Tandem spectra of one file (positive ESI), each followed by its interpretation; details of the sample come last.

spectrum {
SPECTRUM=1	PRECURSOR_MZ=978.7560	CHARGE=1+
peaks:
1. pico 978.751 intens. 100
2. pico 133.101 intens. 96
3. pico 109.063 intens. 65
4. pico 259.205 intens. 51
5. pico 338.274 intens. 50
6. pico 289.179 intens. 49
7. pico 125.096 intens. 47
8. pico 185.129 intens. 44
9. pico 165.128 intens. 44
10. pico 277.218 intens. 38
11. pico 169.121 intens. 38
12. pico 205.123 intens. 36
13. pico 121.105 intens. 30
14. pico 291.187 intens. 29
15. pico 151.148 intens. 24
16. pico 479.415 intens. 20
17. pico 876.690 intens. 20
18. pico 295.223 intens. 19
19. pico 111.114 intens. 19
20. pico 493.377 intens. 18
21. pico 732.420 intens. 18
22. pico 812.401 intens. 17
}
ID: Fragments with one fitting formula: 151.148 C11H19+. Formula: undetermined. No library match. It comes off at 1220 s.

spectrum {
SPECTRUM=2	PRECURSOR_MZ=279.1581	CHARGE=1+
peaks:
1. pico 149.022 intens. 100 C8H5O3+
2. pico 121.027 intens. 57 C7H5O2+
3. pico 123.117 intens. 16 C9H15+
4. pico 135.102 intens. 12 C6H15O3+
5. pico 261.072 intens. 11
6. pico 105.069 intens. 9 C8H9+
7. pico 123.078 intens. 7
8. pico 119.084 intens. 5 C9H11+
}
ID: Likely Dibutyl phthalate, CCCCOC(=O)c1ccccc1C(=O)OCCCC or a close isomer (C16H22O4, [M+H]+). Class: Benzene and substituted derivatives. It comes off at 1229 s.
Chance of each structure for C16H22O4 [M+H]+: 77% Dibutyl phthalate, CCCCOC(=O)c1ccccc1C(=O)OCCCC; 4% Diisobutyl phthalate, CC(C)COC(=O)c1ccccc1C(=O)OCC(C)C; 19% none of these

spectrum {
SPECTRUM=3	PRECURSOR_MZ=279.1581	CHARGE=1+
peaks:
1. pico 149.023 intens. 100 C8H5O3+
2. pico 121.027 intens. 35 C7H5O2+
3. pico 173.050 intens. 14
4. pico 135.078 intens. 12
5. pico 133.089 intens. 10
6. pico 117.070 intens. 7 C9H9+
7. pico 119.084 intens. 5 C9H11+
}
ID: [M+H]+ of C16H22O4; a weak lead is Dibutyl phthalate, CCCCOC(=O)c1ccccc1C(=O)OCCCC or something close to it. Class: Benzene and substituted derivatives. It comes off at 1240 s.
Chance of each structure for C16H22O4 [M+H]+: 54% Dibutyl phthalate, CCCCOC(=O)c1ccccc1C(=O)OCCCC; 7% Diisobutyl phthalate, CC(C)COC(=O)c1ccccc1C(=O)OCC(C)C; 3% Butyl isobutyl phthalate, CCCCOC(=O)c1ccccc1C(=O)OCC(C)C; 36% none of these

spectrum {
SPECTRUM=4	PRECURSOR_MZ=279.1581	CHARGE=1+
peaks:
1. pico 121.027 intens. 100 C7H5O2+
2. pico 149.022 intens. 87 C8H5O3+
3. pico 201.045 intens. 23
4. pico 117.069 intens. 13 C9H9+
5. pico 105.069 intens. 12 C8H9+
6. pico 119.085 intens. 10 C9H11+
7. pico 123.078 intens. 10
8. pico 247.056 intens. 7
9. pico 156.092 intens. 3
}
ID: Likely Dibutyl phthalate, CCCCOC(=O)c1ccccc1C(=O)OCCCC or a close isomer (C16H22O4, [M+H]+). It comes off at 1244 s.
Chance of each structure for C16H22O4 [M+H]+: 81% Dibutyl phthalate, CCCCOC(=O)c1ccccc1C(=O)OCCCC; 5% Diisobutyl phthalate, CC(C)COC(=O)c1ccccc1C(=O)OCC(C)C; 14% none of these

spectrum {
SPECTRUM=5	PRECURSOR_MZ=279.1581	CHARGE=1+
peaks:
1. pico 149.022 intens. 100 C8H5O3+
2. pico 121.030 intens. 29
3. pico 183.036 intens. 17
4. pico 117.070 intens. 16 C9H9+
5. pico 121.065 intens. 11 C8H9O+
6. pico 180.061 intens. 7
7. pico 107.006 intens. 3
}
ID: [M+H]+ of C16H22O4; a weak lead is Dibutyl phthalate, CCCCOC(=O)c1ccccc1C(=O)OCCCC or something close to it. Class: Benzene and substituted derivatives. It comes off at 1247 s.
Chance of each structure for C16H22O4 [M+H]+: 56% Dibutyl phthalate, CCCCOC(=O)c1ccccc1C(=O)OCCCC; 6% Diisobutyl phthalate, CC(C)COC(=O)c1ccccc1C(=O)OCC(C)C; 38% none of these

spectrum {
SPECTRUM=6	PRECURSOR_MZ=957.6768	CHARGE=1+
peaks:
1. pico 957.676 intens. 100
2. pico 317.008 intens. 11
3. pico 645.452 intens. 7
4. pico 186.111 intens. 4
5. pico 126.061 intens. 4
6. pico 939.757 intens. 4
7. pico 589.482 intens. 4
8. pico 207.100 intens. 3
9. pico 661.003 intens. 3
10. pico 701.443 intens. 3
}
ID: Tentative composition C55H98KO10+. This ion alone may not settle the call. It comes off at 1257 s.

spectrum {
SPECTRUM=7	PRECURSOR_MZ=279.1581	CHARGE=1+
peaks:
1. pico 121.028 intens. 100 C7H5O2+
2. pico 149.022 intens. 40 C8H5O3+
3. pico 107.085 intens. 14 C8H11+
4. pico 167.087 intens. 8
5. pico 144.096 intens. 6
}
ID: Likely formula C16H22O4 ([M+H]+, ion C16H23O4+). Class: Benzene and substituted derivatives. It comes off at 1258 s.
Chance of each structure for C16H22O4 [M+H]+: 26% Dibutyl phthalate, CCCCOC(=O)c1ccccc1C(=O)OCCCC; 12% Diisobutyl phthalate, CC(C)COC(=O)c1ccccc1C(=O)OCC(C)C; 4% 2-Methyl butyl propyl phthalate, CCCOC(=O)c1ccccc1C(=O)OCC(C)CC; 4% Octyl hydrogen phthalate, CCCCCCCCOC(=O)c1ccccc1C(=O)O; 54% none of these

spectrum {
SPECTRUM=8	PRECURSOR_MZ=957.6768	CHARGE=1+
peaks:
1. pico 957.676 intens. 100 precursor
2. pico 308.218 intens. 12
3. pico 496.317 intens. 11
4. pico 619.442 intens. 7
5. pico 645.443 intens. 6 C37H66KO6+
6. pico 646.181 intens. 6
7. pico 529.347 intens. 5
8. pico 267.118 intens. 5 C21H15+
9. pico 725.710 intens. 4 C50H93O2+
}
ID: Tentative composition C55H98KO10+. It comes off at 1258 s.

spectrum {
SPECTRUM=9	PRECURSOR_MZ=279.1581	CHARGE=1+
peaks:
1. pico 149.022 intens. 100 C8H5O3+
2. pico 121.028 intens. 40 C7H5O2+
3. pico 221.116 intens. 15 C13H17O3+ loss of C3H6O
4. pico 108.903 intens. 11
5. pico 109.101 intens. 9 C8H13+
6. pico 154.078 intens. 7
7. pico 109.065 intens. 5 C7H9O+
8. pico 173.055 intens. 4
9. pico 133.021 intens. 3
10. pico 111.082 intens. 3
}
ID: Likely Dibutyl phthalate, CCCCOC(=O)c1ccccc1C(=O)OCCCC or a close isomer (C16H22O4, [M+H]+). Class: Benzene and substituted derivatives. It comes off at 1259 s.
Chance of each structure for C16H22O4 [M+H]+: 77% Dibutyl phthalate, CCCCOC(=O)c1ccccc1C(=O)OCCCC; 7% Diisobutyl phthalate, CC(C)COC(=O)c1ccccc1C(=O)OCC(C)C; 16% none of these

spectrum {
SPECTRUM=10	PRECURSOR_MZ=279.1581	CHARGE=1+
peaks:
1. pico 149.022 intens. 100 C8H5O3+
2. pico 121.028 intens. 51 C7H5O2+
3. pico 153.068 intens. 17 C12H9+
4. pico 173.046 intens. 12
5. pico 171.037 intens. 11
6. pico 201.048 intens. 10
7. pico 112.053 intens. 4
}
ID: [M+H]+ of C16H22O4; a weak lead is Dibutyl phthalate, CCCCOC(=O)c1ccccc1C(=O)OCCCC or something close to it. Class: Benzene and substituted derivatives. It comes off at 1260 s.
Chance of each structure for C16H22O4 [M+H]+: 56% Dibutyl phthalate, CCCCOC(=O)c1ccccc1C(=O)OCCCC; 9% Diisobutyl phthalate, CC(C)COC(=O)c1ccccc1C(=O)OCC(C)C; 35% none of these

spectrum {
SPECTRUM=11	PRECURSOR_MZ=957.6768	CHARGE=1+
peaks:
1. pico 957.675 intens. 100 precursor
2. pico 615.490 intens. 26 C41H68KO+
3. pico 135.119 intens. 14
4. pico 599.529 intens. 10
5. pico 701.440 intens. 7 C39H66KO8+
6. pico 282.254 intens. 4
7. pico 700.452 intens. 3
}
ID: Tentative composition C55H98KO10+. It comes off at 1267 s.

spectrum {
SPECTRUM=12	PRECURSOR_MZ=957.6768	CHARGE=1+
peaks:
1. pico 957.683 intens. 100 precursor
2. pico 117.070 intens. 20 C9H9+
3. pico 787.469 intens. 15 C43H72KO10+
4. pico 771.571 intens. 11
5. pico 771.648 intens. 9 C49H87O6+
6. pico 210.080 intens. 6
7. pico 173.128 intens. 6
8. pico 269.178 intens. 4
}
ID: Tentative composition C55H98KO10+. It comes off at 1268 s.

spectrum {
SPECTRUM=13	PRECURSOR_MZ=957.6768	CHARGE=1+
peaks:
1. pico 957.675 intens. 100 precursor
2. pico 599.504 intens. 22 C39H67O4+
3. pico 139.115 intens. 13
4. pico 296.231 intens. 13
5. pico 549.402 intens. 12
6. pico 153.052 intens. 12
7. pico 755.564 intens. 10 C43H79O10+
8. pico 921.489 intens. 9
9. pico 672.492 intens. 8
10. pico 297.277 intens. 6 C19H37O2+
11. pico 161.112 intens. 4
}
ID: Tentative composition C55H98KO10+. This ion alone may not settle the call. It comes off at 1271 s.

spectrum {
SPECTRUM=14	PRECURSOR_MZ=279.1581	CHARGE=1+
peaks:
1. pico 149.022 intens. 100 C8H5O3+
2. pico 121.028 intens. 85 C7H5O2+
3. pico 118.064 intens. 24
4. pico 119.084 intens. 24 C9H11+
5. pico 157.065 intens. 22
6. pico 224.078 intens. 19
7. pico 157.100 intens. 11 C12H13+
8. pico 201.050 intens. 10
9. pico 135.080 intens. 6 C9H11O+
10. pico 125.065 intens. 5
}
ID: Likely Dibutyl phthalate, CCCCOC(=O)c1ccccc1C(=O)OCCCC or a close isomer (C16H22O4, [M+H]+). Class: Benzene and substituted derivatives. It comes off at 1275 s.
Chance of each structure for C16H22O4 [M+H]+: 77% Dibutyl phthalate, CCCCOC(=O)c1ccccc1C(=O)OCCCC; 9% Diisobutyl phthalate, CC(C)COC(=O)c1ccccc1C(=O)OCC(C)C; 14% none of these

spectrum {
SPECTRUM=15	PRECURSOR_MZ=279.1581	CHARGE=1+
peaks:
1. pico 149.023 intens. 100 C8H5O3+
2. pico 121.028 intens. 69 C7H5O2+
3. pico 124.084 intens. 16
4. pico 128.060 intens. 14
5. pico 105.068 intens. 12
6. pico 109.100 intens. 12 C8H13+
7. pico 181.102 intens. 12
8. pico 263.120 intens. 10
9. pico 115.055 intens. 9
10. pico 215.023 intens. 9
11. pico 108.057 intens. 8
12. pico 201.046 intens. 7
13. pico 123.078 intens. 5
}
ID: Likely formula C16H22O4 ([M+H]+, ion C16H23O4+). Class: Benzene and substituted derivatives. It comes off at 1281 s.
Chance of each structure for C16H22O4 [M+H]+: 30% Dibutyl phthalate, CCCCOC(=O)c1ccccc1C(=O)OCCCC; 4% Diisobutyl phthalate, CC(C)COC(=O)c1ccccc1C(=O)OCC(C)C; 66% none of these

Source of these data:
Organism or sample type: Oldenlandia diffusa
Instrument: 6545 Q-TOF LC/MS
Preparation in this study: 50% ethanol extract; LC-Q-TOF (Agilent 6545), positive ion mode, data-dependent acquisition.
Extract: 50% ethanol
Material: herbal medicine (traditional Chinese medicine) extract
Dataset: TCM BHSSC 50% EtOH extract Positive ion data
